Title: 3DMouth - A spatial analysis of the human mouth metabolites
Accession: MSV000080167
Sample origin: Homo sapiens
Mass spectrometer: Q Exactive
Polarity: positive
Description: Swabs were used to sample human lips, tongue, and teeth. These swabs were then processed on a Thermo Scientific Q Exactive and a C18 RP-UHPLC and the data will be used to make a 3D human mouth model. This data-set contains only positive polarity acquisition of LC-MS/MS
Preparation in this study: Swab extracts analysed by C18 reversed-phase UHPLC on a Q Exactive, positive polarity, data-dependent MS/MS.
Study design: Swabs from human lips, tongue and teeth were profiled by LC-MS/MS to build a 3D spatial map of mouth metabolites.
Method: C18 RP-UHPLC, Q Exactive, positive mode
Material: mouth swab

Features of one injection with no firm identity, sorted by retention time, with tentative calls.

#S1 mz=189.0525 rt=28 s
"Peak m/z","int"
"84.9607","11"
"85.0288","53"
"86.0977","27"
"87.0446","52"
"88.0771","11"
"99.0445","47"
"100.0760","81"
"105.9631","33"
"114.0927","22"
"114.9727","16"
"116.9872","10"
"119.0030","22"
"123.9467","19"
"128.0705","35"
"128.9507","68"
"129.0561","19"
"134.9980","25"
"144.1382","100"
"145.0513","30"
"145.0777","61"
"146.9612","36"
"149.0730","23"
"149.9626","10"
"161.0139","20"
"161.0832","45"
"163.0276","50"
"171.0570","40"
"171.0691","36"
Low-mass fragments fit 87.0446 C4H7O2+.

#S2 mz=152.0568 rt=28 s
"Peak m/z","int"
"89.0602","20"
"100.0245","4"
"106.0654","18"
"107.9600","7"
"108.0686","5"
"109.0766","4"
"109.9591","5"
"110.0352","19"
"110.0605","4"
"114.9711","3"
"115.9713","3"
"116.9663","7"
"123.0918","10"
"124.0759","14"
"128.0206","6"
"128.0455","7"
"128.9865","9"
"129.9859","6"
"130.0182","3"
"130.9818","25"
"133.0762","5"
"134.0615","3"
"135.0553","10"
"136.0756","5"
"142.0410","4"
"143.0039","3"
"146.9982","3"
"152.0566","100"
Ion formula C5H6N5O+; adduct and structure open.

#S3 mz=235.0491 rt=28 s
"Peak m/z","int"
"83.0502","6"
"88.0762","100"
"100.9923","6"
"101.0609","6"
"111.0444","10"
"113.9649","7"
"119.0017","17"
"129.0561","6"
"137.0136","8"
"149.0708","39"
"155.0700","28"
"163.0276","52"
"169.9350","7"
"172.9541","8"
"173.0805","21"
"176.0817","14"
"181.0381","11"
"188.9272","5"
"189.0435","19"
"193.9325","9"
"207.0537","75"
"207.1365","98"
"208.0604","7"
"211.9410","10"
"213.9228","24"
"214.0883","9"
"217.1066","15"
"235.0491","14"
Reads as metal adduct ion. This scan alone may not settle the call. Estimated probability 0.88.

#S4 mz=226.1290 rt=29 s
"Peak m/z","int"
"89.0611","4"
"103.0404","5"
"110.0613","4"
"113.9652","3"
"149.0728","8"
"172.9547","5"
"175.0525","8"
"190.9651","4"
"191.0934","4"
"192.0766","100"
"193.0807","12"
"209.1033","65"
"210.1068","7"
Tentative composition C9H16N5O2+. Much of the strong signal is not assigned to this ion.

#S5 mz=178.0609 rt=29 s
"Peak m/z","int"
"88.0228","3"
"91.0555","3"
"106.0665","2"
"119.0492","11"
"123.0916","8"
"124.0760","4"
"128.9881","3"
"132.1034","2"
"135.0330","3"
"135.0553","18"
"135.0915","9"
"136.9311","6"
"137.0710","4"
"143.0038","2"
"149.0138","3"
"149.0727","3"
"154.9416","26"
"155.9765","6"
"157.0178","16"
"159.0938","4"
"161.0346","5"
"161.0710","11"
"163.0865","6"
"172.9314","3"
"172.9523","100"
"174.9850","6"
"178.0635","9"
C8H8N3O2+; most likely C8H7N3O2 as [M+H]+. No structure assigned. Much of the strong signal is not assigned to this ion.

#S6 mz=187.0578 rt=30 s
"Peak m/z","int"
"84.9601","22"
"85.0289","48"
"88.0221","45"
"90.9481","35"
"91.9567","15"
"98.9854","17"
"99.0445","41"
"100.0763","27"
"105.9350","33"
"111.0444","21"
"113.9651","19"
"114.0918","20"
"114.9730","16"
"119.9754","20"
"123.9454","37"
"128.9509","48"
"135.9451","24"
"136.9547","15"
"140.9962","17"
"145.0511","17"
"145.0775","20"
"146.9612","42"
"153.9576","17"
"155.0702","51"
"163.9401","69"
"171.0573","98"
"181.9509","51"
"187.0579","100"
Tentative composition C6H12NaO5+. This scan alone may not settle the call. Much of the strong signal is not assigned to this ion.

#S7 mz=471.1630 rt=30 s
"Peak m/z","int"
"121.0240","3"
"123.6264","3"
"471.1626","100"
Ion formula C20H32KO10+; adduct and structure open. Another ion of the same compound would help confirm this.

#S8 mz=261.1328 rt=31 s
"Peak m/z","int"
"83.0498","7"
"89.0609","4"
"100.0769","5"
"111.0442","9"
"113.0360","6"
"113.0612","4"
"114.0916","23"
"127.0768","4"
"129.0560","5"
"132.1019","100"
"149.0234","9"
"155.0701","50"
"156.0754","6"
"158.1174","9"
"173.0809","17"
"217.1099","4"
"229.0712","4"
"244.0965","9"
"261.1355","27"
Ranked ion formulas (unconfirmed): C13H17N4O2+ 0.12.

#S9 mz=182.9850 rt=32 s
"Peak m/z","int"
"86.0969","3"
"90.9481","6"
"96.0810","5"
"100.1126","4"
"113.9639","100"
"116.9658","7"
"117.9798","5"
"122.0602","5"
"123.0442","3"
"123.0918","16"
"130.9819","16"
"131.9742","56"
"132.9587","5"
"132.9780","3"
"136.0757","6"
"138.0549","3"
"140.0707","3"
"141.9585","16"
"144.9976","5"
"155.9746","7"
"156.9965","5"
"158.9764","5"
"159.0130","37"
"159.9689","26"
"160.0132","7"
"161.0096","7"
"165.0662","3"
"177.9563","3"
Reads as inorganic or metal-containing ion. Estimated probability 0.80.

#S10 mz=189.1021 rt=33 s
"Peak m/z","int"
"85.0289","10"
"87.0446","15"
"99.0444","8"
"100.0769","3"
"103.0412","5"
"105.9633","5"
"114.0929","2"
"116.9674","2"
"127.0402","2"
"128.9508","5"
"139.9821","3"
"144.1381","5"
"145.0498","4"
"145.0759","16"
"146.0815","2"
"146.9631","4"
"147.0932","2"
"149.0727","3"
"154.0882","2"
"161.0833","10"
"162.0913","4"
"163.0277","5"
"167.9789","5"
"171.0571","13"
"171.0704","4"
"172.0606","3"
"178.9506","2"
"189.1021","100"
Losses from the precursor: HCN to 162.0913, C2H2O to 147.0932.

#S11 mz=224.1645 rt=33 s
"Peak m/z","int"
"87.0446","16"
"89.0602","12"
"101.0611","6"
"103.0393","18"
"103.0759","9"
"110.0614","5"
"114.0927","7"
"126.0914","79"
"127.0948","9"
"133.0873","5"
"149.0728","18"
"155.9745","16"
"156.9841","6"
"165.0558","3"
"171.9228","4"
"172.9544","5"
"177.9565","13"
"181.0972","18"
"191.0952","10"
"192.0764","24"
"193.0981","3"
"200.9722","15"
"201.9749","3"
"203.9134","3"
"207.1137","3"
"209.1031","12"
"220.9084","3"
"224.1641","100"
Tentative composition C13H22NO2+.

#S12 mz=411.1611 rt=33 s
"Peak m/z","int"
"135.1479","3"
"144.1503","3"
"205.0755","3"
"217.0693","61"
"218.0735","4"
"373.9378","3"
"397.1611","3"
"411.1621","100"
Tentatively 1,4,7,14,17-pentaoxacyclotricosane-8,13,18,23-tetrone, O=C1CCCCC(=O)OCCOC(=O)CCCCC(=O)OCCOCCO1 (C18H28O9, [M+Na]+). Class: Carboxylic acids and derivatives. Another ion of the same compound would help confirm this. Estimated probability 0.56.

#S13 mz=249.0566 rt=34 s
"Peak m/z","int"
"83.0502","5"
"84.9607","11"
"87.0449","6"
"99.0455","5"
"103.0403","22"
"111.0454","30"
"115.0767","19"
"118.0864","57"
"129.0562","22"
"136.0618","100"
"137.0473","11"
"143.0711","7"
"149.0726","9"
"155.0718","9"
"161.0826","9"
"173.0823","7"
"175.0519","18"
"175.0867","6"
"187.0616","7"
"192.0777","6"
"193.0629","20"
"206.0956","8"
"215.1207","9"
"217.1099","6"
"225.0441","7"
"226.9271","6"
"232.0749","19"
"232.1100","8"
Low-mass fragments fit 118.0864 C5H12NO2+, 87.0449 C4H7O2+.

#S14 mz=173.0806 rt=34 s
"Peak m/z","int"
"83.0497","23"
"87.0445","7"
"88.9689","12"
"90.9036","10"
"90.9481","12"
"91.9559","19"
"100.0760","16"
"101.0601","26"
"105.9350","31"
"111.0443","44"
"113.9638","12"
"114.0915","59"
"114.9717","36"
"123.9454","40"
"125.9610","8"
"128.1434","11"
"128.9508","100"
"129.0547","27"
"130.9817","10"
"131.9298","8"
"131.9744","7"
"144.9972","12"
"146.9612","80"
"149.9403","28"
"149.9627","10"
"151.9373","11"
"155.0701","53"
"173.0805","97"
Ion formula C8H13O4+; adduct and structure open. This scan alone may not settle the call. Much of the strong signal is not assigned to this ion.

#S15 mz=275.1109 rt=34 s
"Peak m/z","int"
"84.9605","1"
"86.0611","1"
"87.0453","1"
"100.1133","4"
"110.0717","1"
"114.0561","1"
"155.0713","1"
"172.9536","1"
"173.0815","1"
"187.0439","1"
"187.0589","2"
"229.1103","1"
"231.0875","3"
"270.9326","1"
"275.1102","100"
Low-mass fragments fit 114.0561 C5H8NO2+, 100.1133 C6H14N+, 87.0453 C4H7O2+, 86.0611 C4H8NO+.

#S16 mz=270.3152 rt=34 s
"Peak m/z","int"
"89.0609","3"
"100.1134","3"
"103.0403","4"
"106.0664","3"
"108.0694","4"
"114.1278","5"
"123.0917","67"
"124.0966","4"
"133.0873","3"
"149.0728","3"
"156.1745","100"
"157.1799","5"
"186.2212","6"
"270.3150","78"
Tentative composition C18H40N+. Estimated probability 0.60.
Structure candidates for C18H40N [M]+, most likely first: dihexyl(dipropyl)azanium, CCCCCC[N+](CCC)(CCC)CCCCCC 0.27 | not listed 0.73
Peak assignments: 114.1278: C7H16N+ | 156.1745: C10H22N+ | 186.2212: C12H28N+ loss of C6H12 | 270.3150: precursor

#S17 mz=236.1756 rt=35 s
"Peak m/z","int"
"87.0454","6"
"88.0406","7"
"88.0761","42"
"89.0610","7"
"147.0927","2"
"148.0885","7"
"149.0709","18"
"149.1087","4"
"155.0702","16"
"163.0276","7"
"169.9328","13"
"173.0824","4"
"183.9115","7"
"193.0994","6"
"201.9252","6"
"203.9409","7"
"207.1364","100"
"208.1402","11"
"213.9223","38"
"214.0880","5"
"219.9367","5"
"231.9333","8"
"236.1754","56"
Low-mass fragments fit 88.0761 C4H10NO+.

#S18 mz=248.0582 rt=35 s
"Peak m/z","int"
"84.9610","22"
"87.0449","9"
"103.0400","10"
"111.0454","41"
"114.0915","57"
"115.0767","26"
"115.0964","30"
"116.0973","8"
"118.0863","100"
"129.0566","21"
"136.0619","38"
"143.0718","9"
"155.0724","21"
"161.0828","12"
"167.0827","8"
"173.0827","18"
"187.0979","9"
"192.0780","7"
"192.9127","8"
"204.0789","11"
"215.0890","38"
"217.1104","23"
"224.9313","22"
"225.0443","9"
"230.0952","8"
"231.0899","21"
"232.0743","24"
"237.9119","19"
Ranked ion formulas (unconfirmed): C9H14NO5S+ 0.28. Low-mass fragments fit 118.0863 C5H12NO2+, 87.0449 C4H7O2+.

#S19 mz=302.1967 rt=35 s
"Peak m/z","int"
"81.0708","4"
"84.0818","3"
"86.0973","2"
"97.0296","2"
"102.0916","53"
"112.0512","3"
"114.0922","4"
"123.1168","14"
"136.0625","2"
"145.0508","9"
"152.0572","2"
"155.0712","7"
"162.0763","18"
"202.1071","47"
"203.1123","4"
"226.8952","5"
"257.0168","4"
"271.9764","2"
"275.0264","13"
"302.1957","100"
Tentatively CC1(C)CC(O)CC(C)(C)N1CCOC(=O)CCC(=O)O (C15H27NO5, [M+H]+). Estimated probability 0.53.
Structure candidates for C15H27NO5 [M+H]+, most likely first: CC1(C)CC(O)CC(C)(C)N1CCOC(=O)CCC(=O)O 0.53 | not listed 0.47
Peak assignments: 81.0708: C6H9+ | 84.0818: C5H10N+ | 102.0916: C5H12NO+ | 114.0922: C6H12NO+ | 123.1168: C9H15+ | 136.0625: C4H10NO4+ | 145.0508: C6H9O4+ | 162.0763: C6H12NO4+ | 202.1071: C9H16NO4+ | 302.1957: precursor
